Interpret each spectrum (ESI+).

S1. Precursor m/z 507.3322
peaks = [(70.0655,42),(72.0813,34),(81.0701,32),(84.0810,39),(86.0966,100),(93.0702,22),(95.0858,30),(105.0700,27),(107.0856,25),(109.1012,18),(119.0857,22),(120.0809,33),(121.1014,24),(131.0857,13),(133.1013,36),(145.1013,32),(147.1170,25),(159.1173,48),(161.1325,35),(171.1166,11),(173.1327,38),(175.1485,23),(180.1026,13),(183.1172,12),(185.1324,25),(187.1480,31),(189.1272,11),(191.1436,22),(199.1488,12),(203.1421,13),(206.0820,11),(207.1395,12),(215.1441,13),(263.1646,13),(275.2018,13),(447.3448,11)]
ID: Fragments with one fitting formula: 173.1327 C13H17+, 171.1166 C13H15+, 161.1325 C12H17+, 159.1173 C12H15+, 147.1170 C11H15+, 145.1013 C11H13+, 133.1013 C10H13+, 131.0857 C10H11+, 121.1014 C9H13+, 119.0857 C9H11+, 109.1012 C8H13+, 107.0856 C8H11+, 105.0700 C8H9+, 95.0858 C7H11+, 93.0702 C7H9+, 86.0966 C5H12N+, 84.0810 C5H10N+, 81.0701 C6H9+, 72.0813 C4H10N+, 70.0655 C4H8N+. Formula: undetermined. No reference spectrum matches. RT = 3.3 min

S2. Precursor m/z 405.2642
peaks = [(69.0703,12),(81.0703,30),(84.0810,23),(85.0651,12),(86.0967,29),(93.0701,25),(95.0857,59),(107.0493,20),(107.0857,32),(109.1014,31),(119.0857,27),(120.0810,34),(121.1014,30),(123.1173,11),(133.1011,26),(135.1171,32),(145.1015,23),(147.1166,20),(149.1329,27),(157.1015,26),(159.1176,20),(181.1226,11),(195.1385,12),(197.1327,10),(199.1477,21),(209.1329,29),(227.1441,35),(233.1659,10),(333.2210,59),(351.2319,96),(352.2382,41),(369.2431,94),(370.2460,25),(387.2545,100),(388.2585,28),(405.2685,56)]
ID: Mass differences fit H2O to 387.2545, 2 H2O to 369.2431, 3 H2O to 351.2319. Fragments with one fitting formula: 159.1176 C12H15+, 157.1015 C12H13+, 149.1329 C11H17+, 147.1166 C11H15+, 145.1015 C11H13+, 135.1171 C10H15+, 133.1011 C10H13+, 123.1173 C9H15+, 121.1014 C9H13+, 119.0857 C9H11+, 109.1014 C8H13+, 107.0857 C8H11+, 95.0857 C7H11+, 93.0701 C7H9+, 86.0967 C5H12N+, 84.0810 C5H10N+, 81.0703 C6H9+, 69.0703 C5H9+. Formula: undetermined. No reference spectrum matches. RT = 3.5 min

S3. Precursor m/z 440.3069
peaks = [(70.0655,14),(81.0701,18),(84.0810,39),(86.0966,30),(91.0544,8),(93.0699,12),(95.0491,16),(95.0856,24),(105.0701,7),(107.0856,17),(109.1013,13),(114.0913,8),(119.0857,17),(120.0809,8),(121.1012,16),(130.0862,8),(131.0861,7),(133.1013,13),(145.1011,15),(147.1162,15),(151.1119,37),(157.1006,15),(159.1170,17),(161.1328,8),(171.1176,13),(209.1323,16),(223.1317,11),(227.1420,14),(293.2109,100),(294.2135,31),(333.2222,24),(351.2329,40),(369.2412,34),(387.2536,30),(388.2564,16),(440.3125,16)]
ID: Fragments with one fitting formula: 171.1176 C13H15+, 161.1328 C12H17+, 159.1170 C12H15+, 145.1011 C11H13+, 133.1013 C10H13+, 131.0861 C10H11+, 121.1012 C9H13+, 119.0857 C9H11+, 109.1013 C8H13+, 107.0856 C8H11+, 105.0701 C8H9+, 95.0856 C7H11+, 93.0699 C7H9+, 91.0544 C7H7+, 86.0966 C5H12N+, 84.0810 C5H10N+, 81.0701 C6H9+, 70.0655 C4H8N+. Formula: undetermined. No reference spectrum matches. RT = 3.5 min

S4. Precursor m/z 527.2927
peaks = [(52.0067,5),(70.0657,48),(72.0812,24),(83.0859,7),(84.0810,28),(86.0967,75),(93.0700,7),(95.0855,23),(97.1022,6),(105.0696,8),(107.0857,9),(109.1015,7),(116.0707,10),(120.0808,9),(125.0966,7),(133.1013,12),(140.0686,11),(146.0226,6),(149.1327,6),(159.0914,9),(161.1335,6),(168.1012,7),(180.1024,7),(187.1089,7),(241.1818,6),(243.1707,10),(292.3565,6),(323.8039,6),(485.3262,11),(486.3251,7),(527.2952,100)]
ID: Fragments with one fitting formula: 161.1335 C12H17+, 159.0914 C10H11N2+, 149.1327 C11H17+, 133.1013 C10H13+, 125.0966 C8H13O+, 116.0707 C5H10NO2+, 109.1015 C8H13+, 107.0857 C8H11+, 105.0696 C8H9+, 97.1022 C7H13+, 95.0855 C7H11+, 93.0700 C7H9+, 86.0967 C5H12N+, 84.0810 C5H10N+, 83.0859 C6H11+, 72.0812 C4H10N+, 70.0657 C4H8N+. Formula: undetermined. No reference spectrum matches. RT = 3.5 min

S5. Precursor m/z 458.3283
peaks = [(70.0656,20,"C4H8N+"),(72.0811,17,"C4H10N+"),(81.0700,18,"C6H9+"),(84.0810,33,"C5H10N+"),(86.0965,41,"C5H12N+"),(93.0699,17,"C7H9+"),(95.0856,32,"C7H11+"),(105.0699,15,"C8H9+"),(107.0855,18,"C8H11+"),(109.1016,16,"C8H13+"),(115.0753,7,"C6H11O2+"),(119.0858,19,"C9H11+"),(120.0809,6),(121.1011,16,"C9H13+"),(123.0805,6,"C8H11O+"),(130.0862,5),(131.0850,7,"C10H11+"),(133.1013,18,"C10H13+"),(135.1169,15,"C10H15+"),(140.0695,6),(143.0861,5,"C11H11+"),(145.1012,17,"C11H13+"),(146.0214,25),(147.1169,16,"C11H15+"),(159.1172,17,"C12H15+"),(161.1331,9,"C12H17+"),(163.1111,6,"C11H15O+"),(171.1169,7,"C13H15+"),(173.1324,21,"C13H17+"),(175.1481,6,"C13H19+"),(185.1332,6,"C14H17+"),(187.1481,17,"C14H19+"),(199.1491,6,"C15H19+"),(201.1648,6,"C15H21+"),(203.1431,5,"C14H19O+"),(458.3290,100,"C28H44NO4+ precursor")]
ID: Best ion formula, uncertain: C28H44NO4+. RT = 3.3 min

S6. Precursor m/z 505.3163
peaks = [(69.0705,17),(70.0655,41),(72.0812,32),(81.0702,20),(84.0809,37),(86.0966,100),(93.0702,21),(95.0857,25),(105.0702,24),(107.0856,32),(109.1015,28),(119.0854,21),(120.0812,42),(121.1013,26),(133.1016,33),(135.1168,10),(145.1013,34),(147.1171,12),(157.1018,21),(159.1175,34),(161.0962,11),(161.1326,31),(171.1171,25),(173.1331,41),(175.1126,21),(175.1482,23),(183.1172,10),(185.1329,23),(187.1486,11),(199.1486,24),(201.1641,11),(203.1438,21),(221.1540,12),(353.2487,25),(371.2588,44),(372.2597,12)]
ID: Fragments with one fitting formula: 173.1331 C13H17+, 171.1171 C13H15+, 161.1326 C12H17+, 159.1175 C12H15+, 157.1018 C12H13+, 147.1171 C11H15+, 145.1013 C11H13+, 135.1168 C10H15+, 133.1016 C10H13+, 121.1013 C9H13+, 119.0854 C9H11+, 109.1015 C8H13+, 107.0856 C8H11+, 105.0702 C8H9+, 95.0857 C7H11+, 93.0702 C7H9+, 86.0966 C5H12N+, 84.0809 C5H10N+, 81.0702 C6H9+, 72.0812 C4H10N+, 70.0655 C4H8N+, 69.0705 C5H9+. Formula: undetermined. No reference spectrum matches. RT = 3.4 min

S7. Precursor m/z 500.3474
peaks = [(55.0549,6,"C4H7+"),(69.0705,6,"C5H9+"),(70.0655,38,"C4H8N+"),(72.0811,17,"C4H10N+"),(74.0604,5,"C3H8NO+"),(81.0701,6,"C6H9+"),(84.0810,30,"C5H10N+"),(86.0967,83,"C5H12N+"),(95.0606,38,"C5H7N2+"),(107.0858,7,"C8H11+"),(109.1009,5,"C8H13+"),(112.0869,74,"C5H10N3+"),(116.0709,7,"C5H10NO2+"),(120.0809,10),(123.0444,6,"C7H7O2+"),(129.1024,6),(130.0865,5),(132.1015,5,"C6H14NO2+"),(133.1016,6,"C10H13+"),(137.0600,5,"C8H9O2+"),(145.1012,5,"C11H13+"),(156.0770,7,"C6H10N3O2+"),(173.1321,5,"C13H17+"),(180.1025,5,"C10H14NO2+"),(185.1328,5,"C14H17+"),(212.0733,5),(215.1415,7),(228.0485,5),(304.3596,4),(336.3716,5),(458.3262,8,"C28H44NO4+ loss of CH2N2"),(461.5537,5),(464.3266,5,"C29H42N3O2+ loss of 2 H2O"),(465.3315,5),(482.3394,6,"C29H44N3O3+ loss of H2O"),(500.3496,100,"C29H46N3O4+ precursor")]
ID: Best ion formula, uncertain: C29H46N3O4+. RT = 3.2 min

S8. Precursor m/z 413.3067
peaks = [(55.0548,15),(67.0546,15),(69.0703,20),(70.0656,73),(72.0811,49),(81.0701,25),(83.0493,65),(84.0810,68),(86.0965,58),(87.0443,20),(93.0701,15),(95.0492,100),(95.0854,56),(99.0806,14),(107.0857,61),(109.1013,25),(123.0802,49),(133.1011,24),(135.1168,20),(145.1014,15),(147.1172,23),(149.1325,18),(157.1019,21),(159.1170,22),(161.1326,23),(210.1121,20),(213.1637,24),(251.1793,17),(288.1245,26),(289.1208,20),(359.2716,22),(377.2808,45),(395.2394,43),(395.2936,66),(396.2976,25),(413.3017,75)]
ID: Fragments with one fitting formula: 161.1326 C12H17+, 159.1170 C12H15+, 157.1019 C12H13+, 149.1325 C11H17+, 147.1172 C11H15+, 145.1014 C11H13+, 135.1168 C10H15+, 133.1011 C10H13+, 109.1013 C8H13+, 107.0857 C8H11+, 95.0854 C7H11+, 93.0701 C7H9+, 87.0443 C4H7O2+, 86.0965 C5H12N+, 84.0810 C5H10N+, 81.0701 C6H9+, 72.0811 C4H10N+, 70.0656 C4H8N+, 69.0703 C5H9+, 67.0546 C5H7+, 55.0548 C4H7+. Formula: undetermined. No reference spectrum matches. RT = 3.4 min

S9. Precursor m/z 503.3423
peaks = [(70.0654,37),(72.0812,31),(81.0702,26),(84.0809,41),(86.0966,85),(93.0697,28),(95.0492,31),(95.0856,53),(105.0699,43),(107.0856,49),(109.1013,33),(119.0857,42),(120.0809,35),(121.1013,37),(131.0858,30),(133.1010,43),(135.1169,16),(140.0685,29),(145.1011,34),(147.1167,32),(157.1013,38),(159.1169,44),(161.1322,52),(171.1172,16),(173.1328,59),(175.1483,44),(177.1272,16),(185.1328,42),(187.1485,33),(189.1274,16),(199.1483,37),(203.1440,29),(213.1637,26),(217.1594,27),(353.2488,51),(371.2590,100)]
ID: Fragments with one fitting formula: 173.1328 C13H17+, 171.1172 C13H15+, 161.1322 C12H17+, 159.1169 C12H15+, 157.1013 C12H13+, 147.1167 C11H15+, 145.1011 C11H13+, 135.1169 C10H15+, 133.1010 C10H13+, 131.0858 C10H11+, 121.1013 C9H13+, 119.0857 C9H11+, 109.1013 C8H13+, 107.0856 C8H11+, 105.0699 C8H9+, 95.0856 C7H11+, 93.0697 C7H9+, 86.0966 C5H12N+, 84.0809 C5H10N+, 81.0702 C6H9+, 72.0812 C4H10N+, 70.0654 C4H8N+. Ranked ion formulas (unconfirmed): C36H43N2+, score 0.08. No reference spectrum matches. RT = 3.4 min

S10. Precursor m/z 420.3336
peaks = [(57.0705,35,"C4H9+"),(70.0655,19),(71.0859,50,"C5H11+"),(81.0699,60,"C6H9+"),(84.0810,46),(85.1013,18,"C6H13+"),(86.0966,50),(93.0700,17,"C7H9+"),(95.0856,58,"C7H11+"),(107.0857,39,"C8H11+"),(109.0650,15,"C7H9O+"),(109.1013,46,"C8H13+"),(119.0857,33,"C9H11+"),(120.0808,31),(121.1016,59,"C9H13+"),(123.1170,33,"C9H15+"),(131.0858,16,"C10H11+"),(133.1012,39,"C10H13+"),(135.1174,20,"C10H15+"),(145.1017,15,"C11H13+"),(149.0235,32),(151.1124,17,"C10H15O+"),(159.1167,35,"C12H15+"),(175.1485,16,"C13H19+"),(206.0811,15),(235.1690,35),(247.1694,17),(265.1798,35),(283.1902,45),(303.2321,61,"C20H31O2+"),(321.2448,100,"C20H33O3+ loss of C2H13NO3"),(322.2467,31),(339.2535,55,"C20H35O4+ loss of C2H11NO2"),(367.2276,17),(385.2364,43),(403.2463,40)]
ID: Best ion formula, uncertain: C22H46NO6+. This spectrum alone may not be enough to confirm it. RT = 3.3 min

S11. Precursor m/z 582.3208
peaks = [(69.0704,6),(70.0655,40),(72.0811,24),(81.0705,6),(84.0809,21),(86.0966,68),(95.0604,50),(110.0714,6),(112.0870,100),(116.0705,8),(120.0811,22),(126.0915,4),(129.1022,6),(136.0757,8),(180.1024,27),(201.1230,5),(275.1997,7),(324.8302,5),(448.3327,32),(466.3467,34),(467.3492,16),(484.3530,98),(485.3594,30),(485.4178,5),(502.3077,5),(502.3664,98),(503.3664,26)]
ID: Mass differences fit SO3 to 502.3664. Fragments with one fitting formula: 116.0705 C5H10NO2+, 95.0604 C5H7N2+, 86.0966 C5H12N+, 84.0809 C5H10N+, 81.0705 C6H9+, 72.0811 C4H10N+, 70.0655 C4H8N+, 69.0704 C5H9+. Formula: undetermined. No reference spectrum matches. RT = 3.3 min

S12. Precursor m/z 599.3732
peaks = [(56.0503,3),(70.0656,85,"C4H8N+"),(72.0812,20,"C4H10N+"),(81.0701,4,"C6H9+"),(84.0447,3),(84.0809,23,"C5H10N+"),(86.0966,48,"C5H12N+"),(112.1125,4),(118.0870,5,"C5H12NO2+"),(120.0807,27),(129.0650,3),(129.1025,5),(130.0865,4),(136.0754,4,"C8H10NO+"),(166.0878,3),(180.1019,6,"C10H14NO2+"),(237.1240,4),(261.1267,12),(430.3354,6,"C24H48NO3S+"),(483.3968,5,"C28H55N2O2S+"),(501.4050,100,"C31H53N2O3+ loss of H2O4S"),(502.4073,38),(519.4149,67,"C31H55N2O4+ loss of SO3"),(520.4191,24),(571.3405,5,"C29H51N2O7S+ loss of C2H4")]
ID: Ion C31H55N2O7S+, likely [M+H]+ of C31H54N2O7S; structure open. RT = 3.4 min

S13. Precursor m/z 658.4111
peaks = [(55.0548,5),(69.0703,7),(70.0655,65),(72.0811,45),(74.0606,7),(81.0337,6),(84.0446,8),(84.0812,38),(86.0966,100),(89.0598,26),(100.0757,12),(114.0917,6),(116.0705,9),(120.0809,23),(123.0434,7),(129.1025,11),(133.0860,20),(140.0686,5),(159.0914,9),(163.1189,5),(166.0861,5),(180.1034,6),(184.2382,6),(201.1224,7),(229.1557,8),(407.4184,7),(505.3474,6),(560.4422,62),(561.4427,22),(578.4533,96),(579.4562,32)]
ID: Mass differences fit SO3 to 578.4533. Fragments with one fitting formula: 159.0914 C10H11N2+, 116.0705 C5H10NO2+, 89.0598 C4H9O2+, 86.0966 C5H12N+, 84.0812 C5H10N+, 84.0446 C4H6NO+, 74.0606 C3H8NO+, 72.0811 C4H10N+, 70.0655 C4H8N+, 69.0703 C5H9+, 55.0548 C4H7+. Formula: undetermined. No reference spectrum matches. RT = 3.4 min

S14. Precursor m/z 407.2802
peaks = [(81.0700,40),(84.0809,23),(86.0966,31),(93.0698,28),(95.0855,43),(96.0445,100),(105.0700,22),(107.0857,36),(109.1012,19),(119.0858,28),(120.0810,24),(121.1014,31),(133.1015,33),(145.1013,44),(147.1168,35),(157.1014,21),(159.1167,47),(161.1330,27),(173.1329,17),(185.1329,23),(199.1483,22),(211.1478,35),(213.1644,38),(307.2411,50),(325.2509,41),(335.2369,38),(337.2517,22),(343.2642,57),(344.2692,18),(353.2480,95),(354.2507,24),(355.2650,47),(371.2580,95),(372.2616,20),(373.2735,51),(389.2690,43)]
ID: Mass differences fit H2O to 389.2690, 2 H2O to 371.2580, 3 H2O to 353.2480, CH2O2 + H2O to 343.2642. Fragments with one fitting formula: 173.1329 C13H17+, 161.1330 C12H17+, 159.1167 C12H15+, 157.1014 C12H13+, 147.1168 C11H15+, 145.1013 C11H13+, 133.1015 C10H13+, 121.1014 C9H13+, 119.0858 C9H11+, 109.1012 C8H13+, 107.0857 C8H11+, 105.0700 C8H9+, 95.0855 C7H11+, 93.0698 C7H9+, 86.0966 C5H12N+, 84.0809 C5H10N+, 81.0700 C6H9+. Formula: undetermined. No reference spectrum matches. RT = 3.5 min

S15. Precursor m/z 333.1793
peaks = [(67.0547,5,"C5H7+"),(69.0703,2),(81.0701,8,"C6H9+"),(84.0809,3),(86.0969,2),(95.0857,7,"C7H11+"),(105.0337,9,"C7H5O+"),(105.0701,2),(107.0856,5,"C8H11+"),(109.1014,7,"C8H13+"),(119.0858,2),(120.0810,6),(121.1011,3),(133.1015,2),(137.0967,2),(145.1007,2),(149.0599,100,"C9H9O2+"),(150.0635,12),(159.1166,2),(162.0915,5,"C10H12NO+"),(167.0705,2),(243.1503,3),(245.1287,8,"C14H17N2O2+ loss of C4H8O2"),(253.1799,3),(257.1649,83,"C16H21N2O+ loss of C2H4O3"),(258.1683,17),(260.1518,7),(281.1729,4),(286.1303,3),(286.1886,9),(287.1370,2),(301.1544,31,"C17H21N2O3+ loss of CH4O"),(302.1607,15),(311.6661,5),(333.1808,51,"C18H25N2O4+ precursor")]
ID: Best ion formula, uncertain: C18H25N2O4+. RT = 3.4 min

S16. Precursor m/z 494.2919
peaks = [(70.0655,7,"C4H8N+"),(72.0810,3),(81.0702,2),(84.0810,10,"C5H10N+"),(86.0966,23,"C5H12N+"),(91.9272,3),(93.0696,2),(95.0857,4),(98.0968,2),(102.0549,3),(107.0492,3),(107.0853,2),(116.0705,3),(118.0860,2),(120.0808,6),(130.0861,2),(159.1173,2),(180.1022,2),(239.8720,2),(396.3272,27,"C27H42NO+ loss of H2O4S"),(397.3283,8),(414.3370,100,"C27H44NO2+ loss of SO3"),(415.3396,28),(494.2946,22,"C27H44NO5S+ precursor")]
ID: Ion C27H44NO5S+, likely [M+H]+ of C27H43NO5S; structure open. A better scan would help confirm this. RT = 3.4 min

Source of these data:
Organism: Mus musculus
Instrument: QExactive
Material: feces
Strain: DBA/2J
Time: 2 weeks
Data set: Mouse Paroxetine administration
Tags: fecal metabolome, paroxetine, mouse
